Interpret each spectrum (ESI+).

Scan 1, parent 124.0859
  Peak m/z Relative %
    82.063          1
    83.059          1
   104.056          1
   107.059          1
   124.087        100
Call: Ion formula C6H10N3+; adduct and structure open. A better scan would help confirm this. It comes off at 9.4 min.

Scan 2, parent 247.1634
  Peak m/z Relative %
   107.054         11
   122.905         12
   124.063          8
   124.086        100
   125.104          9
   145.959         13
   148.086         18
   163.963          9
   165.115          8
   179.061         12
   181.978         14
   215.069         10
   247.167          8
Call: Best ion formula, uncertain: C11H23N2O4+. A better scan would help confirm this. Some main peaks are unassigned, so the spectrum may be mixed. It comes off at 9.4 min.

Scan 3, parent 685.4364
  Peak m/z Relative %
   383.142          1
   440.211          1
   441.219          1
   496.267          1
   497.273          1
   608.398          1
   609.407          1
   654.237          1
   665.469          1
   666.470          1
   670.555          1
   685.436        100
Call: Likely Tris(2,4-di-tert-butylphenyl)phosphate, CC(C)(C)c1ccc(OP(=O)(Oc2ccc(C(C)(C)C)cc2C(C)(C)C)Oc2ccc(C(C)(C)C)cc2C(C)(C)C)c(C(C)(C)C)c1 (C42H63O4P, [M+Na]+). This ion alone may not settle the call. It comes off at 9.9 min.
Annotated peaks: m/z 685.436 C42H63NaO4P+ precursor; m/z 497.273 C28H43NaO4P+; m/z 383.142 C22H24O4P+

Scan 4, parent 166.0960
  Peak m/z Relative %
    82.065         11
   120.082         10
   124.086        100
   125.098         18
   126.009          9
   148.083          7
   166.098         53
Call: Best ion formula, uncertain: C8H12N3O+. A better scan would help confirm this. It comes off at 9.9 min.
Annotated peaks: m/z 166.098 C8H12N3O+ precursor; m/z 124.086 C6H10N3+; m/z 82.065 C5H8N+

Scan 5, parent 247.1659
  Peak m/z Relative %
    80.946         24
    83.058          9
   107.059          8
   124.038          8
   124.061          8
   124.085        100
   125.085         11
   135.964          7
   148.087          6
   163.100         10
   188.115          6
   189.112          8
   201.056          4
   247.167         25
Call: Ion formula C12H19N6+; adduct and structure open. A better scan would help confirm this. It comes off at 9.9 min.
Annotated peaks: m/z 247.167 C12H19N6+ precursor; m/z 189.112 C10H13N4+; m/z 148.087 C8H10N3+; m/z 124.085 C6H10N3+; m/z 107.059 C6H7N2+

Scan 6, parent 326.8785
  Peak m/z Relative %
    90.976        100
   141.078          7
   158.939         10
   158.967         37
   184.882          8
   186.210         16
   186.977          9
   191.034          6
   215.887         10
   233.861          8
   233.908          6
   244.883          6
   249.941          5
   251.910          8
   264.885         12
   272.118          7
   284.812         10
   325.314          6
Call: Probably not a sample metabolite as such: salt cluster ion, C2H6O6Cl2Na4K+. A better scan would help confirm this. It comes off at 9.9 min.

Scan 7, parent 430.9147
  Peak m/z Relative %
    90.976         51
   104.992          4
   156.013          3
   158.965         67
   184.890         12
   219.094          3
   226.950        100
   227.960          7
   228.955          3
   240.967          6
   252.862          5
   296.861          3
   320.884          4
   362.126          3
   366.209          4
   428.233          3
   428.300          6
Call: Reads as inorganic or metal-containing ion. It comes off at 10.0 min.

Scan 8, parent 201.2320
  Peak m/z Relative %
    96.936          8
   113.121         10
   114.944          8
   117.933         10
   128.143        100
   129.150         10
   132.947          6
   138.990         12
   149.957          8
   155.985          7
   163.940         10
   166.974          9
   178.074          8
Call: Ion C12H29N2+, likely [M+H]+ of C12H28N2; structure open. Class: Organonitrogen compounds. It comes off at 10.0 min.
Annotated peaks: m/z 128.143 C8H18N+

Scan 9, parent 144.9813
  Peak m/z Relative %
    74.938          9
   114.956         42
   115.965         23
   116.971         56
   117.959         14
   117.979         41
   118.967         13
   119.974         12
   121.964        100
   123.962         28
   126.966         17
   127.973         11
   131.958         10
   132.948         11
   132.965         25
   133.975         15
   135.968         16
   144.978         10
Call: Reads as inorganic or metal-containing ion. It comes off at 10.0 min.

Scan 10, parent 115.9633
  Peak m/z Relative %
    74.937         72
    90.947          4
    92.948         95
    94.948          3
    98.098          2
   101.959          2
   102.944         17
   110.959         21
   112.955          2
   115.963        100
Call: Reads as inorganic or metal-containing ion. It comes off at 10.0 min.

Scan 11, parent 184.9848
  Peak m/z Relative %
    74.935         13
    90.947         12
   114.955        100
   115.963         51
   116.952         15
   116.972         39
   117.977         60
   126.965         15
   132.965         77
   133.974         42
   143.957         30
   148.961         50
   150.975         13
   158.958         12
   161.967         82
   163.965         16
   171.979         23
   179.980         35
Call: Reads as inorganic or metal-containing ion. It comes off at 10.1 min.

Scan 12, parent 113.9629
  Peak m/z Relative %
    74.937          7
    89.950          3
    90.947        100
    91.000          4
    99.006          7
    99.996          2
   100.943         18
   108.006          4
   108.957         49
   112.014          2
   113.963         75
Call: Probably not a sample metabolite as such: iron adduct ion, FeC2H4NO+. A better scan would help confirm this. It comes off at 10.1 min.

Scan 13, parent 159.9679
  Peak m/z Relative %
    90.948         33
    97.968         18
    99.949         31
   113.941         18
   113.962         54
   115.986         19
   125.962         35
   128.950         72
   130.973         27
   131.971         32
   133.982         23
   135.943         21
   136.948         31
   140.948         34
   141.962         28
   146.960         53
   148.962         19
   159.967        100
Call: Reads as inorganic or metal-containing ion. A better scan would help confirm this. It comes off at 10.1 min.

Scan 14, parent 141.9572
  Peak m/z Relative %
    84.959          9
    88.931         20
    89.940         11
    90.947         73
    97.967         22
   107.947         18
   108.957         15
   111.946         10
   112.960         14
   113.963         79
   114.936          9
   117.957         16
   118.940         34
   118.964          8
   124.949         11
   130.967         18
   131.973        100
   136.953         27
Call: Reads as inorganic or metal-containing ion. It comes off at 10.2 min.

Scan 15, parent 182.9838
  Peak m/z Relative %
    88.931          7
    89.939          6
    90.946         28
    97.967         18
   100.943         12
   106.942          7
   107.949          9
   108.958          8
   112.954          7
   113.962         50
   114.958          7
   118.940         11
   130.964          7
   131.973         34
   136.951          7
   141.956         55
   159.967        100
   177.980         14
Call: Reads as inorganic or metal-containing ion. It comes off at 10.2 min.

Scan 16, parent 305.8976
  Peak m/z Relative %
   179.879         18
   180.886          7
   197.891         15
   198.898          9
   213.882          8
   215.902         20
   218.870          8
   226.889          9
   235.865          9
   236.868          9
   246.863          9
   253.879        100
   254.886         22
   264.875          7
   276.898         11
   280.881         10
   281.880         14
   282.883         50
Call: Reads as inorganic or metal-containing ion. It comes off at 10.2 min.

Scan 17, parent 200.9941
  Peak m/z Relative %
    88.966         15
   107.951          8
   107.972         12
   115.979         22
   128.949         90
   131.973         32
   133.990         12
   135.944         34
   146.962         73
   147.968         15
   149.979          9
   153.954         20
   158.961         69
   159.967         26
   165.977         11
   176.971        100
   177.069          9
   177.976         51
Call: Reads as inorganic or metal-containing ion. It comes off at 10.3 min.

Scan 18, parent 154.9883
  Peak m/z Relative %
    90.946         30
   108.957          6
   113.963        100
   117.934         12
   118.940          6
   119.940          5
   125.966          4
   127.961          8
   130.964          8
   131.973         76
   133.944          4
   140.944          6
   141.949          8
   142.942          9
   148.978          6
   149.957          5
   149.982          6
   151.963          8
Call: Reads as inorganic or metal-containing ion. It comes off at 10.3 min.

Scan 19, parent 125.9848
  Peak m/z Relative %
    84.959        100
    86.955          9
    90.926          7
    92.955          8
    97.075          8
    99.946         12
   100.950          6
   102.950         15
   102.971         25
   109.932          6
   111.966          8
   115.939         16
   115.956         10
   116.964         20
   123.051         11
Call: Reads as inorganic or metal-containing ion. A better scan would help confirm this. It comes off at 10.3 min.

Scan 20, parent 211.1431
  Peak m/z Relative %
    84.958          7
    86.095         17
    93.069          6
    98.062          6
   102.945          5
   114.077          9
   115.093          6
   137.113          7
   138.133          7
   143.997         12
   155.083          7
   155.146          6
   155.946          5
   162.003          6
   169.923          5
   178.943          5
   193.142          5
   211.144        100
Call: Best ion formula, uncertain: C11H19N2O2+. A better scan would help confirm this. It comes off at 10.3 min.

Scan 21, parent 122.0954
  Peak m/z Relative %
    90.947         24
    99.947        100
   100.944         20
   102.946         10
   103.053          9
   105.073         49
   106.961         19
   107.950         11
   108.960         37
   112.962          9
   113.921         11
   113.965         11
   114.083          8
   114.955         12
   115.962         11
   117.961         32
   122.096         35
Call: Ion formula C8H12N+; adduct and structure open. Some main peaks are unassigned, so the spectrum may be mixed. It comes off at 10.4 min.

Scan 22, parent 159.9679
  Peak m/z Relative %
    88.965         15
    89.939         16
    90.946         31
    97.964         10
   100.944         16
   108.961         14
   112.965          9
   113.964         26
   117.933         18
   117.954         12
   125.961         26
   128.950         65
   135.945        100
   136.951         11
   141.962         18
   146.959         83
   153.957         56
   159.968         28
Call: Reads as inorganic or metal-containing ion. It comes off at 10.5 min.

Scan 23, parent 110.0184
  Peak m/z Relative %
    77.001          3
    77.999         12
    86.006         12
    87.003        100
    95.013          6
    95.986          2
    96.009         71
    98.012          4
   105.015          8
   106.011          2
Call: Probably not a sample metabolite as such: magnesium adduct ion, MgC2H7O2Na+. It comes off at 10.5 min.

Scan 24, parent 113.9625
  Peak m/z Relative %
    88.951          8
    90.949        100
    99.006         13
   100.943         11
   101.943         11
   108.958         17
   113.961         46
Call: Probably not a sample metabolite as such: iron adduct ion, FeC2H4NO+. A better scan would help confirm this. It comes off at 10.6 min.

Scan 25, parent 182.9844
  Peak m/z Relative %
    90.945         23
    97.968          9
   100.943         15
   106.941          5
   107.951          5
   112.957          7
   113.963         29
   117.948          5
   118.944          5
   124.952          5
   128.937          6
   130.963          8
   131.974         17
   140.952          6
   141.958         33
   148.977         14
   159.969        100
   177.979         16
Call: Reads as inorganic or metal-containing ion. It comes off at 10.7 min.

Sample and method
Organism or sample type: Escherichia coli
MS platform: maXis 4G
Run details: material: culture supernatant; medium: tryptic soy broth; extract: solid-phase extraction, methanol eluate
Data set: AMG Bloom Attack
